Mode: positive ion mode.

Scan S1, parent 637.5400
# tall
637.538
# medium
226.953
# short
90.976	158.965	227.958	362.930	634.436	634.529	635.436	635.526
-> Reads as inorganic or metal-containing ion. It comes off at 11.9 min.

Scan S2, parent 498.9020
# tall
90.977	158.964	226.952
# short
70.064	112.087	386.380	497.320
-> Probably not a sample metabolite as such: salt cluster ion, C7H3O10F6Na6+. It comes off at 11.8 min.

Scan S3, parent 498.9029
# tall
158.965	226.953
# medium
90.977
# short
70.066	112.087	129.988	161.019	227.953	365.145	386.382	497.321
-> Probably not a sample metabolite as such: salt cluster ion, C7H3O10F6Na6+. It comes off at 11.7 min.

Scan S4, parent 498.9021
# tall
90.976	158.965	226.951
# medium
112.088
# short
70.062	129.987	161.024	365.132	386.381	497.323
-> Probably not a sample metabolite as such: salt cluster ion, C7H3O10F6Na6+. It comes off at 11.6 min.

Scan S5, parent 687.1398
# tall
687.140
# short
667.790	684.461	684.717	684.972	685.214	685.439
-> Reads as inorganic or metal-containing ion. This scan alone may not settle the call. It comes off at 11.6 min.

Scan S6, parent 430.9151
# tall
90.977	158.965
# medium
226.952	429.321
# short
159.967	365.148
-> Reads as inorganic or metal-containing ion. It comes off at 11.8 min.

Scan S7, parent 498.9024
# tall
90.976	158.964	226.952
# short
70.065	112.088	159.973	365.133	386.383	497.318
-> Probably not a sample metabolite as such: salt cluster ion, C7H3O10F6Na6+. It comes off at 11.9 min.

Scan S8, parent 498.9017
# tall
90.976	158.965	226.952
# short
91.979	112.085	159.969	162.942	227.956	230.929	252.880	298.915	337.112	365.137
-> Probably not a sample metabolite as such: salt cluster ion, C7H3O10F6Na6+. It comes off at 12.2 min.

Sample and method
Source: Homo sapiens
Instrument: impact
This injection: material: Urine; method: C18 RP-UHPLC, positive mode, Bruker Maxis Impact
Project: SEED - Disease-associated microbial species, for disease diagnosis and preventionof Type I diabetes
